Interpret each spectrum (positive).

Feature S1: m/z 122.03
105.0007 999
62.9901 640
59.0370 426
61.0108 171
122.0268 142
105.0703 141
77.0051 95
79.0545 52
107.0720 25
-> No confident match or formula. tR 8.7 min.

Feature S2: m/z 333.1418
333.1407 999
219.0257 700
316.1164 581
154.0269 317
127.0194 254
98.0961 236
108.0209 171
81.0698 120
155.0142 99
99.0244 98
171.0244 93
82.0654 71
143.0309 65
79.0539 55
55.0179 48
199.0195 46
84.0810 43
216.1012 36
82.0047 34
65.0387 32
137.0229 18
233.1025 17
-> By mass alone: 98.0961 C6H12N+, 84.0810 C5H10N+, 82.0654 C5H8N+, 81.0698 C6H9+, 79.0539 C6H7+, 55.0179 C3H3O+. tR 9.3 min.

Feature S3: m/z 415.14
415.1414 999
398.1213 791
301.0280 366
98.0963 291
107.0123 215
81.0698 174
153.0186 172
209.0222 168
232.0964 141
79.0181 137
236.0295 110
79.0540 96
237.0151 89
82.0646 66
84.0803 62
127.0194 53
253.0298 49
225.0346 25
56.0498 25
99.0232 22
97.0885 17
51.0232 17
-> By mass alone: 98.0963 C6H12N+, 84.0803 C5H10N+, 82.0646 C5H8N+, 81.0698 C6H9+, 79.0540 C6H7+, 79.0181 C5H3O+. tR 9.1 min.

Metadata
Source: Homo sapiens
MS platform: Q Exactive
Study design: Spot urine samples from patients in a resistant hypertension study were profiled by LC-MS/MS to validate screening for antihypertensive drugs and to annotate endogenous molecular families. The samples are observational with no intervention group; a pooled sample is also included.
Method: pHILIC, Q Exactive, positive mode MS/MS
Extract: chloroform/methanol/water (1:3:1)
Material: urine
Clinical group: resistant hypertension patients
Smoking: ExSmoker
Study: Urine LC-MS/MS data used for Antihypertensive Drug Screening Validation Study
